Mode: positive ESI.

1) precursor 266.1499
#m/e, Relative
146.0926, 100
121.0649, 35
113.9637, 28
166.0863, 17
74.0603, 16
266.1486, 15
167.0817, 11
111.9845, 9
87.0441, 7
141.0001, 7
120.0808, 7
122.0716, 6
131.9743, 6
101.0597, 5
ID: C13H20N3O3+; most likely C13H19N3O3 as [M+H]+. No structure assigned. Confidence 0.86. Eluted at 65 s.
Fragment ions: 74.0603 C3H8NO+ | 87.0441 C4H7O2+ | 101.0597 C5H9O2+ | 120.0808 C8H10N+ | 121.0649 C8H9O+ | 122.0716 C6H8N3+ | 146.0926 C5H12N3O2+ | 166.0863 C9H12NO2+ | 167.0817 C8H11N2O2+ | 266.1486 C13H20N3O3+ precursor

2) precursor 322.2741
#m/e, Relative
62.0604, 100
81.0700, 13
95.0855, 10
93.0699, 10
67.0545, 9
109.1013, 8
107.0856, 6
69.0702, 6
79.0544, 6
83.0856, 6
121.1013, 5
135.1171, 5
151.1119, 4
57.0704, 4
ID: A weak lead: NAE 18:3, C20H35NO2, [M+H]+. Confidence 0.95. Eluted at 335 s.
Fragment ions: 57.0704 C4H9+ | 62.0604 C2H8NO+ | 67.0545 C5H7+ | 69.0702 C5H9+ | 79.0544 C6H7+ | 81.0700 C6H9+ | 83.0856 C6H11+ | 93.0699 C7H9+ | 95.0855 C7H11+ | 107.0856 C8H11+ | 109.1013 C8H13+ | 121.1013 C9H13+ | 135.1171 C10H15+ | 151.1119 C10H15O+

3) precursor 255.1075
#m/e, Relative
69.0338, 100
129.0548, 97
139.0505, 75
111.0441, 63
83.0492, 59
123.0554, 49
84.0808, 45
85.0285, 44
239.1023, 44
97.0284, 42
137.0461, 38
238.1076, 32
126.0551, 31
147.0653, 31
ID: Low-mass fragments fit 147.0653 C6H11O4+, 139.0505 C6H7N2O2+, 137.0461 C5H5N4O+, 126.0551 C6H8NO2+, 123.0554 C6H7N2O+, 84.0808 C5H10N+. Possible markers: 84.0808 (lysine or pipecolate immonium). Eluted at 19 s.

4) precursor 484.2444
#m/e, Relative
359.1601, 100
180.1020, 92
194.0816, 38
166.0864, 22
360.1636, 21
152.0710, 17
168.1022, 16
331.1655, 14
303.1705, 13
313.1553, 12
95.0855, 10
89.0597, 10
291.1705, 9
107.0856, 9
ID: C26H34N3O6+; most likely C26H33N3O6 as [M+H]+. No structure assigned. Confidence 0.79. Eluted at 225 s.
Fragment ions: 95.0855 C7H11+ | 107.0856 C8H11+ | 152.0710 C8H10NO2+ | 166.0864 C9H12NO2+ | 168.1022 C9H14NO2+ | 180.1020 C10H14NO2+ | 194.0816 C10H12NO3+ | 291.1705 C16H23N2O3+ | 303.1705 C17H23N2O3+ | 313.1553 C18H21N2O3+ | 331.1655 C18H23N2O4+ | 359.1601 C19H23N2O5+

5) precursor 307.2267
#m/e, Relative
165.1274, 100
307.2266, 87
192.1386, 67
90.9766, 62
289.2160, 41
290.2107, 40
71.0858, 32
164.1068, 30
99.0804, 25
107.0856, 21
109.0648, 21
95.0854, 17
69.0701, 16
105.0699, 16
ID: Ion formula probably C19H31O3+. Confidence 0.82. Eluted at 315 s.
Fragment ions: 69.0701 C5H9+ | 71.0858 C5H11+ | 95.0854 C7H11+ | 99.0804 C6H11O+ | 105.0699 C8H9+ | 107.0856 C8H11+ | 109.0648 C7H9O+ | 165.1274 C11H17O+ | 289.2160 C19H29O2+ | 307.2266 C19H31O3+ precursor

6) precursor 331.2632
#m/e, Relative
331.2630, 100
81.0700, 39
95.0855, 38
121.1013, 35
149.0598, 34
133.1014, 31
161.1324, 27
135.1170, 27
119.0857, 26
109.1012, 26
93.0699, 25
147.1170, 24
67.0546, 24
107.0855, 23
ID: A weak lead: FA 22:4;O, C22H36O3, [M+H-H2O]+. Confidence 0.83. Eluted at 402 s.
Fragment ions: 67.0546 C5H7+ | 81.0700 C6H9+ | 93.0699 C7H9+ | 95.0855 C7H11+ | 107.0855 C8H11+ | 109.1012 C8H13+ | 119.0857 C9H11+ | 121.1013 C9H13+ | 133.1014 C10H13+ | 135.1170 C10H15+ | 147.1170 C11H15+ | 149.0598 C9H9O2+ | 161.1324 C12H17+ | 331.2630 C22H35O2+ precursor

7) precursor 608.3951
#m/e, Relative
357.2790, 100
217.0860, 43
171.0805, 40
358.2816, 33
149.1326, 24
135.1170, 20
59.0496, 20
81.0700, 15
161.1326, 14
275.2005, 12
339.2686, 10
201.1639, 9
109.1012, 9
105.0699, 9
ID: Low-mass fragments fit 161.1326 C12H17+, 149.1326 C11H17+, 135.1170 C10H15+, 109.1012 C8H13+, 105.0699 C8H9+, 81.0700 C6H9+, 59.0496 C3H7O+. Ranked ion formulas (unconfirmed): C37H54NO6+ 0.45. Eluted at 399 s.

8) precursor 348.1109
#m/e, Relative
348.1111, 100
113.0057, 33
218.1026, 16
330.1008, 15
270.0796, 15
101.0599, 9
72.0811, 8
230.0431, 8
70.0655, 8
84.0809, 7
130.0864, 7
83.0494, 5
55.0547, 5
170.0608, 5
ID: Mass differences fit H2O to 330.1008. Ranked ion formulas (unconfirmed): C14H22NO7S+ 0.86. Top candidate: [M+H]+ of C14H21NO7S. Assuming C14H22NO7S+: main product ions: 330.1008 C14H20NO6S+, 270.0796 C12H16NO4S+, 218.1026 C9H16NO5+, 170.0608 C11H8NO+, 130.0864 C6H12NO2+, 113.0057 C5H5OS+, 101.0599 C5H9O2+, 84.0809 C5H10N+, 83.0494 C5H7O+, 72.0811 C4H10N+, 70.0655 C4H8N+, 55.0547 C4H7+. Eluted at 118 s.

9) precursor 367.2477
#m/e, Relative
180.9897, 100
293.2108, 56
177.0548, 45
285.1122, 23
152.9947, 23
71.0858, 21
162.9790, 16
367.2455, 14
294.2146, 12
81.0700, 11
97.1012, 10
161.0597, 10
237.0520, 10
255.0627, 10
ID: Ion formula probably C21H35O5+. This ion alone may not settle the call. Some main peaks are unassigned, so the spectrum may be mixed. Eluted at 291 s.

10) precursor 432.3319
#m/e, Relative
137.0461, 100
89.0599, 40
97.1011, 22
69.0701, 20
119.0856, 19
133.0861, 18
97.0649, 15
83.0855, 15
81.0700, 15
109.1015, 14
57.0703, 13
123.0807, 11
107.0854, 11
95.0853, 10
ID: Ion formula probably C23H46NO6+. This ion alone may not settle the call. Confidence 0.72. Eluted at 275 s.
Fragment ions: 57.0703 C4H9+ | 69.0701 C5H9+ | 81.0700 C6H9+ | 83.0855 C6H11+ | 95.0853 C7H11+ | 97.0649 C6H9O+ | 97.1011 C7H13+ | 107.0854 C8H11+ | 109.1015 C8H13+ | 119.0856 C9H11+ | 123.0807 C8H11O+

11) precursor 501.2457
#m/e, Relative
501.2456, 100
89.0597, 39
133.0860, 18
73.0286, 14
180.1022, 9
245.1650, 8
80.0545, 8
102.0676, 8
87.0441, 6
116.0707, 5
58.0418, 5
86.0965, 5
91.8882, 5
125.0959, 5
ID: Low-mass fragments fit 133.0860 C6H13O3+, 125.0959 C8H13O+, 116.0707 C5H10NO2+, 89.0597 C4H9O2+, 87.0441 C4H7O2+, 86.0965 C5H12N+, 73.0286 C3H5O2+. Possible markers: 133.0860 (polyethylene glycol unit), 89.0597 (polyethylene glycol unit). Eluted at 213 s.

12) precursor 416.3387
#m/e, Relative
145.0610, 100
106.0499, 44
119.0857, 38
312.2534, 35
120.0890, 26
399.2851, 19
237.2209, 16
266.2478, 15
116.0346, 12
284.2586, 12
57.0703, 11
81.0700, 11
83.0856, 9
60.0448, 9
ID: Low-mass fragments fit 145.0610 C5H9N2O3+, 119.0857 C9H11+, 116.0346 C4H6NO3+, 106.0499 C3H8NO3+, 83.0856 C6H11+, 81.0700 C6H9+, 60.0448 C2H6NO+, 57.0703 C4H9+. Eluted at 308 s.

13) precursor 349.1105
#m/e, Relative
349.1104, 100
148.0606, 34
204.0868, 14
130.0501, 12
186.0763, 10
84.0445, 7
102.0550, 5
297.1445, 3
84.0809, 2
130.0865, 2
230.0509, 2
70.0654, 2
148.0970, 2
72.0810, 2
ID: The ion is C12H22NaO10+. This ion alone may not settle the call. Eluted at 18 s.

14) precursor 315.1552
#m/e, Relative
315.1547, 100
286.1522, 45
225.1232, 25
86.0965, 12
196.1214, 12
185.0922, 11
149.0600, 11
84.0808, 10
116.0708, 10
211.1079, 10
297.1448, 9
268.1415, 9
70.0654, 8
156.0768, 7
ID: Ion formula probably C14H23N2O6+. Confidence 0.81. Eluted at 43 s.
Fragment ions: 70.0654 C4H8N+ | 84.0808 C5H10N+ | 86.0965 C5H12N+ | 116.0708 C5H10NO2+ | 149.0600 C9H9O2+ | 185.0922 C8H13N2O3+ | 196.1214 C10H16N2O2+• | 211.1079 C10H15N2O3+ | 225.1232 C11H17N2O3+ | 268.1415 C13H20N2O4+• | 286.1522 C13H22N2O5+• | 297.1448 C14H21N2O5+ | 315.1547 C14H23N2O6+ precursor

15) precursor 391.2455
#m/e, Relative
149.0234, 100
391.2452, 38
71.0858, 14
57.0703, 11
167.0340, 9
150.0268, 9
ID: Ion formula probably C21H36NaO5+. This ion alone may not settle the call. Confidence 0.81. Eluted at 321 s.
Fragment ions: 57.0703 C4H9+ | 71.0858 C5H11+ | 149.0234 C8H5O3+ | 167.0340 C8H7O4+ | 391.2452 C21H36NaO5+ precursor

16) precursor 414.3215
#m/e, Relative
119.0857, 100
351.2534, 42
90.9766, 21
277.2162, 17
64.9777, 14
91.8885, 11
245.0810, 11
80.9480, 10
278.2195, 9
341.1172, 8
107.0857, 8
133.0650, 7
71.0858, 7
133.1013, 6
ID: Ion formula probably C23H44NO5+. Confidence 0.78. Eluted at 315 s.
Fragment ions: 71.0858 C5H11+ | 107.0857 C8H11+ | 119.0857 C9H11+ | 133.0650 C9H9O+ | 133.1013 C10H13+ | 351.2534 C21H35O4+

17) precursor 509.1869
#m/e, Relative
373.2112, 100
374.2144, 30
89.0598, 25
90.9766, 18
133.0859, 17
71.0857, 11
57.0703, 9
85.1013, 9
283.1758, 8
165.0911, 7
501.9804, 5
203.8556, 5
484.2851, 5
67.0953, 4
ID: Low-mass fragments fit 165.0911 C10H13O2+, 133.0859 C6H13O3+, 89.0598 C4H9O2+, 85.1013 C6H13+, 71.0857 C5H11+, 57.0703 C4H9+. Possible markers: 133.0859 (polyethylene glycol unit), 89.0598 (polyethylene glycol unit). Eluted at 393 s.

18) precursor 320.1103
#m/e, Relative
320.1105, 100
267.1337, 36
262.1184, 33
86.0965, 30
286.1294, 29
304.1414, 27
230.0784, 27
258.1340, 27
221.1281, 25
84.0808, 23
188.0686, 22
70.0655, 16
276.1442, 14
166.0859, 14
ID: Ion formula probably C14H19NNaO6+. Confidence 0.55. Eluted at 36 s.
Fragment ions: 70.0655 C4H8N+ | 84.0808 C5H10N+ | 86.0965 C5H12N+ | 166.0859 C9H12NO2+ | 188.0686 C9H11NNaO2+ | 230.0784 C11H13NNaO3+ | 262.1184 C13H19NaO4+• | 320.1105 C14H19NNaO6+ precursor

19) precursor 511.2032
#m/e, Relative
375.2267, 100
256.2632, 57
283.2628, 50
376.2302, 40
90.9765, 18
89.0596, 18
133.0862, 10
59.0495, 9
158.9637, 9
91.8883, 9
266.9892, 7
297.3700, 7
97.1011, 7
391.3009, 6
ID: Low-mass fragments fit 133.0862 C6H13O3+, 97.1011 C7H13+, 89.0596 C4H9O2+, 59.0495 C3H7O+. Possible markers: 89.0596 (polyethylene glycol unit). Eluted at 413 s.

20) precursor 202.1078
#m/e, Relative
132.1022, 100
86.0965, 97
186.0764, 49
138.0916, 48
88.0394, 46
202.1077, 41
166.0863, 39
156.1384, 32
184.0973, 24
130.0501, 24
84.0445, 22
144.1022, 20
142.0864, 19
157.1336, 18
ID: C9H16NO4+; most likely C9H15NO4 as [M+H]+. No structure assigned. Confidence 0.76. Eluted at 36 s.
Fragment ions: 84.0445 C4H6NO+ | 86.0965 C5H12N+ | 88.0394 C3H6NO2+ | 130.0501 C5H8NO3+ | 132.1022 C6H14NO2+ | 138.0916 C8H12NO+ | 142.0864 C7H12NO2+ | 144.1022 C7H14NO2+ | 166.0863 C9H12NO2+ | 184.0973 C9H14NO3+ | 186.0764 C8H12NO4+ | 202.1077 C9H16NO4+ precursor

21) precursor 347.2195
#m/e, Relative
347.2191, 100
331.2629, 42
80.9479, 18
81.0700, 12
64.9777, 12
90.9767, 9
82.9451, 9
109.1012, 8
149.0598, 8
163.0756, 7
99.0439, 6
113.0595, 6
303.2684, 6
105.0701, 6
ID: The ion is C19H32NaO4+. This ion alone may not settle the call. Eluted at 316 s.

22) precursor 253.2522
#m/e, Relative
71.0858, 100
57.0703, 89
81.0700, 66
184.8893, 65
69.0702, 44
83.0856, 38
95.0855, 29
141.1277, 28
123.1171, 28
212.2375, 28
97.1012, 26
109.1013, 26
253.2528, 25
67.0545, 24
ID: Ion formula probably C17H33O+. Confidence 0.79. Eluted at 368 s.
Fragment ions: 57.0703 C4H9+ | 67.0545 C5H7+ | 69.0702 C5H9+ | 71.0858 C5H11+ | 81.0700 C6H9+ | 83.0856 C6H11+ | 95.0855 C7H11+ | 97.1012 C7H13+ | 109.1013 C8H13+ | 123.1171 C9H15+ | 141.1277 C9H17O+ | 253.2528 C17H33O+ precursor

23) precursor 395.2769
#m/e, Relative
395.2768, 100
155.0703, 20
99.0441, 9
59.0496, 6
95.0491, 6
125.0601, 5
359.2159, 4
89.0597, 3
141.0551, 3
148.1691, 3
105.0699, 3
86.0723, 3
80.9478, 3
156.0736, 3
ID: Low-mass fragments fit 155.0703 C8H11O3+, 141.0551 C7H9O3+, 125.0601 C7H9O2+, 105.0699 C8H9+, 99.0441 C5H7O2+, 95.0491 C6H7O+, 89.0597 C4H9O2+, 59.0496 C3H7O+. Possible markers: 89.0597 (polyethylene glycol unit). Ranked ion formulas (unconfirmed): C21H40NaO5+ 0.14. Eluted at 312 s.

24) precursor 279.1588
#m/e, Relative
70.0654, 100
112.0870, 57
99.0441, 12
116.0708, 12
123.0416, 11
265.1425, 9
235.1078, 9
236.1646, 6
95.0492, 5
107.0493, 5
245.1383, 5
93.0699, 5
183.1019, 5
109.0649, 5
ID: Low-mass fragments fit 116.0708 C5H10NO2+, 112.0870 C5H10N3+, 107.0493 C7H7O+, 99.0441 C5H7O2+, 95.0492 C6H7O+, 70.0654 C4H8N+. Possible markers: 70.0654 (proline immonium). Eluted at 164 s.

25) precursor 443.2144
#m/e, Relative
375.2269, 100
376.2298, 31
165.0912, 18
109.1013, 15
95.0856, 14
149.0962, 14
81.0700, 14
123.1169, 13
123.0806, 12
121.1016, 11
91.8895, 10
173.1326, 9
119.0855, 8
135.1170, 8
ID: Low-mass fragments fit 173.1326 C13H17+, 165.0912 C10H13O2+, 149.0962 C10H13O+, 135.1170 C10H15+, 123.1169 C9H15+, 123.0806 C8H11O+, 121.1016 C9H13+, 119.0855 C9H11+, 109.1013 C8H13+, 95.0856 C7H11+, 81.0700 C6H9+. Eluted at 405 s.

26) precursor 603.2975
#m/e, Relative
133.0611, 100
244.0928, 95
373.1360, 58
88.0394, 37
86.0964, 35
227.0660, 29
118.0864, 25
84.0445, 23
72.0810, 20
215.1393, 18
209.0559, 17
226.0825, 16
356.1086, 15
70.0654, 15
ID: Low-mass fragments fit 118.0864 C5H12NO2+, 88.0394 C3H6NO2+, 86.0964 C5H12N+, 84.0445 C4H6NO+, 72.0810 C4H10N+, 70.0654 C4H8N+. Possible markers: 86.0964 (leucine or isoleucine immonium), 84.0445 (glutamate or glutamine fragment). Eluted at 143 s.

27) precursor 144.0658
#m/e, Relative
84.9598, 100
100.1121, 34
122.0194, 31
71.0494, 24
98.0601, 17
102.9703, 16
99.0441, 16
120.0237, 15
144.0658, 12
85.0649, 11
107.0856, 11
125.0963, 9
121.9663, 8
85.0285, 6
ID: Ion formula probably C6H10NO3+. The call may need more than this one scan. Some main peaks are unassigned, so the spectrum may be mixed. Eluted at 69 s.

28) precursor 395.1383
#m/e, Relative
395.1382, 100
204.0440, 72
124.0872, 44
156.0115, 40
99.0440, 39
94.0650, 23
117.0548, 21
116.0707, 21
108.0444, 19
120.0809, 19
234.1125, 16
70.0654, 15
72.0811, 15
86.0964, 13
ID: Ranked ion formulas (unconfirmed): C17H23N4O5S+ 0.65. Top candidate: [M+H]+ of C17H22N4O5S. Assuming C17H23N4O5S+: fragment formulas: 234.1125 C13H16NO3+, 156.0115 C6H6NO2S+, 124.0872 C6H10N3+, 120.0809 C8H10N+, 117.0548 C5H9O3+, 116.0707 C5H10NO2+, 108.0444 C6H6NO+, 99.0440 C5H7O2+, 94.0650 C6H8N+, 86.0964 C5H12N+, 72.0811 C4H10N+, 70.0654 C4H8N+. Eluted at 143 s.

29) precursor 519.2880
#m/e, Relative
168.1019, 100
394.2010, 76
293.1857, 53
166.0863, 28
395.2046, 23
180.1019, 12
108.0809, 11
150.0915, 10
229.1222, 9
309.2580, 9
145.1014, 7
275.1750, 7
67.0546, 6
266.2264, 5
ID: Low-mass fragments fit 150.0915 C9H12NO+, 145.1014 C11H13+, 108.0809 C7H10N+, 67.0546 C5H7+. Ranked ion formulas (unconfirmed): C28H43N2O5S+ 0.12. Eluted at 245 s.

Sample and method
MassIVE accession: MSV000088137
